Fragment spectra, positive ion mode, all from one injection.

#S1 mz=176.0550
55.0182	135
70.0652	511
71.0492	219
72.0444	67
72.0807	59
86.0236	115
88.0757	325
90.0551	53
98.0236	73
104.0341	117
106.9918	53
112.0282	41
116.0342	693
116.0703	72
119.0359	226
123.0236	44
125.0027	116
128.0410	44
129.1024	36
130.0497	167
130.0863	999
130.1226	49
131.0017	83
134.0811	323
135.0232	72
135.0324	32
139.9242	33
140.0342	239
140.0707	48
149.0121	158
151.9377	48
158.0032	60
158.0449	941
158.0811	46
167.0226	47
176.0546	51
Likely formula C6H9NO5 ([M+H]+, ion C6H10NO5+). RT = 82 s.
Possible structures for C6H9NO5 [M+H]+ (probability): 3-(2-carboxyethylamino)-3-oxopropanoic acid, O=C(O)CCNC(=O)CC(=O)O (in silico): 0.17; not listed: 0.83
Peak assignments: 55.0182 C3H3O+; 70.0652 C4H8N+; 71.0492 C4H7O+; 72.0444 C3H6NO+; 86.0236 C3H4NO2+ (C3H6O3 lost); 88.0757 C4H10NO+ (C2O4 lost); 90.0551 C3H8NO2+ (C3H2O3 lost); 98.0236 C4H4NO2+ (C2H6O3 lost); 104.0341 C3H6NO3+ (C3H4O2 lost); 116.0342 C4H6NO3+ (C2H4O2 lost); 130.0497 C5H8NO3+ (CH2O2 lost); 140.0342 C6H6NO3+ (2 H2O lost); 158.0449 C6H8NO4+ (H2O lost); 176.0546 C6H10NO5+ precursor

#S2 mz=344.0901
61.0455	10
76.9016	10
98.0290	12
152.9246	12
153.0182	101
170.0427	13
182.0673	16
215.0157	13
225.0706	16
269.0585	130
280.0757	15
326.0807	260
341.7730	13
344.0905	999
Precursor loses H2O to 326.0807, C2H5NO2 to 269.0585. Tentative formulas, best first: C13H18N3O6S+ (61% of fragment height). Top candidate: [M+H]+ of C13H17N3O6S. Assuming C13H18N3O6S+: fragment formulas: 326.0807 C13H16N3O5S+, 280.0757 C12H14N3O3S+, 269.0585 C11H13N2O4S+, 215.0157 C12H7O2S+, 153.0182 C7H5O4+. RT = 89 s

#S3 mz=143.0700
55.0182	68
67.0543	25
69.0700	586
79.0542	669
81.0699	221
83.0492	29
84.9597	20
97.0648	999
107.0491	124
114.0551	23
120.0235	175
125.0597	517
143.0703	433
Composition C7H11O3+; not identified further. A better scan would help confirm this. RT = 90 s.
Peak assignments: 55.0182 C3H3O+ (C4H8O2 lost); 69.0700 C5H9+ (C2H2O3 lost); 79.0542 C6H7+ (CH2O2 + H2O lost); 81.0699 C6H9+ (CH2O3 lost); 97.0648 C6H9O+ (CH2O2 lost); 107.0491 C7H7O+ (2 H2O lost); 125.0597 C7H9O2+ (H2O lost); 143.0703 C7H11O3+ precursor

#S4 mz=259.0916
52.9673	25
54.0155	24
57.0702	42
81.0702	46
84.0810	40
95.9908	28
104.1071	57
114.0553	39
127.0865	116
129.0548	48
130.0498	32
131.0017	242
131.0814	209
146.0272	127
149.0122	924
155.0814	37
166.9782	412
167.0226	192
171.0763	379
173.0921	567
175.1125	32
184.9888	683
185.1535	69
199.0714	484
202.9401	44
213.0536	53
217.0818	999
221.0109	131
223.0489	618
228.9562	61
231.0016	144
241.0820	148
Likely formula C10H14N2O6 ([M+H]+, ion C10H15N2O6+). RT = 68 s

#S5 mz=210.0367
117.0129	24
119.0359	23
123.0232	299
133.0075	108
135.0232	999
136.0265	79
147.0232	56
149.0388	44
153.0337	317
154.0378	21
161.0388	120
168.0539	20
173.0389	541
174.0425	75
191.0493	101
Ion formula probably C7H9NNaO5+. Another ion of the same compound would help confirm this. Much of the strong signal is not assigned to this ion. RT = 84 s

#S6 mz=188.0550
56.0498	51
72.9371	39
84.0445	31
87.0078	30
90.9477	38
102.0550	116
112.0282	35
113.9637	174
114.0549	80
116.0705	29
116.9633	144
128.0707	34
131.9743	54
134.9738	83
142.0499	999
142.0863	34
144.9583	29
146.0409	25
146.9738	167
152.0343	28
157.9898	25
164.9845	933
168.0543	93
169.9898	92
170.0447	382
Likely formula C7H9NO5 ([M+H]+, ion C7H10NO5+). RT = 80 s.
Peak assignments: 56.0498 C3H6N+; 102.0550 C4H8NO2+ (C3H2O3 lost); 114.0549 C5H8NO2+ (C2H2O3 lost); 142.0499 C6H8NO3+ (CH2O2 lost); 170.0447 C7H8NO4+ (H2O lost)

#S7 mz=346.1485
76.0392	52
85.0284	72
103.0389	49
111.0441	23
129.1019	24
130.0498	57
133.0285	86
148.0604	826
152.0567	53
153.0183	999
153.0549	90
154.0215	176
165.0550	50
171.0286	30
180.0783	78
Ion formula probably C15H24NO8+. RT = 116 s.
Peak assignments: 76.0392 C2H6NO2+; 85.0284 C4H5O2+; 103.0389 C4H7O3+; 130.0498 C5H8NO3+; 133.0285 C8H5O2+; 148.0604 C5H10NO4+; 153.0183 C7H5O4+; 153.0549 C8H9O3+; 165.0550 C9H9O3+

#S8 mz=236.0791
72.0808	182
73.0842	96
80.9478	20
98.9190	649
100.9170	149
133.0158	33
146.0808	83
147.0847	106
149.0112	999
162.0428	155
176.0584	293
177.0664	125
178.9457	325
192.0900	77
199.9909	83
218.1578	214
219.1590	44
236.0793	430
Precursor loses C2H4O2 to 176.0584. By mass alone: 146.0808 C6H12NO3+, 72.0808 C4H10N+. RT = 36 s

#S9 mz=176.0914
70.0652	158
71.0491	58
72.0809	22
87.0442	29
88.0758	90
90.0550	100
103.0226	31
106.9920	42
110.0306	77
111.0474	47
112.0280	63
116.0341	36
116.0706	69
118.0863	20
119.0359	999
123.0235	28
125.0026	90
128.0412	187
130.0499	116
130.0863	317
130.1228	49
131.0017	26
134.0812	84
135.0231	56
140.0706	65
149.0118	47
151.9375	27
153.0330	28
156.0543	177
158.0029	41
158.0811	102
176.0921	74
Likely formula C7H13NO4 ([M+H]+, ion C7H14NO4+). RT = 93 s

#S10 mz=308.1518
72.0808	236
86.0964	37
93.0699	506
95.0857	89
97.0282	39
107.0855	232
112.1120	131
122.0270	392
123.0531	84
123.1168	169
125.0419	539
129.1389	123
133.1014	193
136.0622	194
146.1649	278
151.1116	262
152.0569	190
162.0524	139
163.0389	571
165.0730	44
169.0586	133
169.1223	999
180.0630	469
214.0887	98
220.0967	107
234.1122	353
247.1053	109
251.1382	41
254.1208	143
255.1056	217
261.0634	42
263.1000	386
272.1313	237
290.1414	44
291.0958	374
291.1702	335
Precursor loses 2 H2O to 272.1313, 3 H2O to 254.1208. By mass alone: 169.1223 C10H17O2+, 151.1116 C10H15O+, 136.0622 C5H6N5+, 133.1014 C10H13+, 129.1389 C7H17N2+, 123.1168 C9H15+, 112.1120 C7H14N+, 107.0855 C8H11+, 95.0857 C7H11+, 93.0699 C7H9+, 72.0808 C4H10N+. Often a marker: 136.0622 (protonated adenine); isomers are possible. Tentative formulas, best first: C13H26NO5S+ (61% of fragment height). RT = 125 s

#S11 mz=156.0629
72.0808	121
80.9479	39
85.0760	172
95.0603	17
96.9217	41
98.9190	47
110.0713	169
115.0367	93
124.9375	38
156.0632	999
By mass alone: 110.0713 C5H8N3+, 72.0808 C4H10N+. Often a marker: 110.0713 (histidine immonium); isomers are possible. RT = 36 s

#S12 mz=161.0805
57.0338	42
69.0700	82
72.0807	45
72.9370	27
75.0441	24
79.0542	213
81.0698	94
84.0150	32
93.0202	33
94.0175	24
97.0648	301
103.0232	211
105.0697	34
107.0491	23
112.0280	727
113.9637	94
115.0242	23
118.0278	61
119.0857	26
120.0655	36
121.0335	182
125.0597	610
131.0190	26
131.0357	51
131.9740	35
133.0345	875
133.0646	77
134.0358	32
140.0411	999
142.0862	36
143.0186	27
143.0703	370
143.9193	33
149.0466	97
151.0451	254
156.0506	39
Likely formula C7H12O4 ([M+H]+, ion C7H13O4+). Much of the strong signal is not assigned to this ion. RT = 69 s

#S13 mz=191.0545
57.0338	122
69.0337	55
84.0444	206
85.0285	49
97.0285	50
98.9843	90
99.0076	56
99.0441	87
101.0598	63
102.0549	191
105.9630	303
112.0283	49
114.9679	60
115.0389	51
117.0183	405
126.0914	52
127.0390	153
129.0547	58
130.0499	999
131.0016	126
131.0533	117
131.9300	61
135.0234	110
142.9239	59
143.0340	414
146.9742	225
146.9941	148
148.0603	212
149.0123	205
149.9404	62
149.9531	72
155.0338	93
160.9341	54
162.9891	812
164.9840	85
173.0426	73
Composition C7H11O6+; not identified further. Much of the strong signal is not assigned to this ion. RT = 69 s

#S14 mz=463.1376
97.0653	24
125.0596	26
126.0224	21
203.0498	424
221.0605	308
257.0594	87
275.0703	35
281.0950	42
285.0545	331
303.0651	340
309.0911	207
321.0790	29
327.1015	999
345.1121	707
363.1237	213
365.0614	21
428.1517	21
No annotation. RT = 85 s

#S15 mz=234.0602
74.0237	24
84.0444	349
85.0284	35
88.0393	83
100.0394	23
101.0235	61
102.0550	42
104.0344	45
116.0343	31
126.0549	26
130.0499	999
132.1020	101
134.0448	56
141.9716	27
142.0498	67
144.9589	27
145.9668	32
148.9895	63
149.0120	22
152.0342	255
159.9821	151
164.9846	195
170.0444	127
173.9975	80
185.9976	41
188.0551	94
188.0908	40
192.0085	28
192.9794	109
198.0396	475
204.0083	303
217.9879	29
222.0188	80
Likely formula C8H11NO7 ([M+H]+, ion C8H12NO7+). Likely class: Carboxylic acids and derivatives. RT = 46 s.
Possible structures for C8H11NO7 [M+H]+ (probability): 2-[(2-carboxyacetyl)amino]pentanedioic acid, O=C(O)CCC(NC(=O)CC(=O)O)C(=O)O: 0.21; O=C(O)CCC(NC(=O)C(=O)CO)C(=O)O (in silico): 0.04; 2-[(2-methoxy-2-oxoacetyl)amino]pentanedioic acid, COC(=O)C(=O)NC(CCC(=O)O)C(=O)O: 0.03; not listed: 0.72
Peak assignments: 84.0444 C4H6NO+; 88.0393 C3H6NO2+; 101.0235 C4H5O3+; 102.0550 C4H8NO2+; 104.0344 C3H6NO3+; 130.0499 C5H8NO3+; 134.0448 C4H8NO4+; 142.0498 C6H8NO3+ (C2H4O4 lost); 152.0342 C7H6NO3+ (CH6O4 lost); 170.0444 C7H8NO4+ (CH2O2 + H2O lost); 188.0551 C7H10NO5+ (CH2O2 lost); 198.0396 C8H8NO5+ (2 H2O lost)

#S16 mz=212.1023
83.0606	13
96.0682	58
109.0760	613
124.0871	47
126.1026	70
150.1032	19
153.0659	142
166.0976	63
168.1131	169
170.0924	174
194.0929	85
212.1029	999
[M+H]+ of C9H13N3O3, probably N-Acetyl-3-methylhistidine, CC(=O)NC(Cc1cncn1C)C(=O)O. Likely class: Carboxylic acids and derivatives. RT = 42 s.
Possible structures for C9H13N3O3 [M+H]+ (probability): N-Acetyl-3-methylhistidine, CC(=O)NC(Cc1cncn1C)C(=O)O: 0.71; N-Acetyl-1-methyl-histidine, CC(=O)NC(Cc1cn(C)cn1)C(=O)O: 0.07; not listed: 0.22
Peak assignments: 109.0760 C6H9N2+; 124.0871 C6H10N3+ (C3H4O3 lost); 126.1026 C6H12N3+ (C3H2O3 lost); 153.0659 C7H9N2O2+ (*C(Cc1cncn1C)C(=O)O); 166.0976 C8H12N3O+ (CH2O2 lost); 168.1131 C8H14N3O+ (CO2 lost); 170.0924 C7H12N3O2+ (C2H2O lost); 194.0929 C9H12N3O2+ (H2O lost); 212.1029 C9H14N3O3+ precursor

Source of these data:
Organism: Ursus arctos
MS platform: Q Exactive
Study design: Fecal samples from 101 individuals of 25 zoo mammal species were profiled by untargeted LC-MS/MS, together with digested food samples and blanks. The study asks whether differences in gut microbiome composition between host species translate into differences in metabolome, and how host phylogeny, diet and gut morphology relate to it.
Material: feces
Extract: 50% methanol
Method: LC-MS/MS, Q Exactive, DDA
Dataset: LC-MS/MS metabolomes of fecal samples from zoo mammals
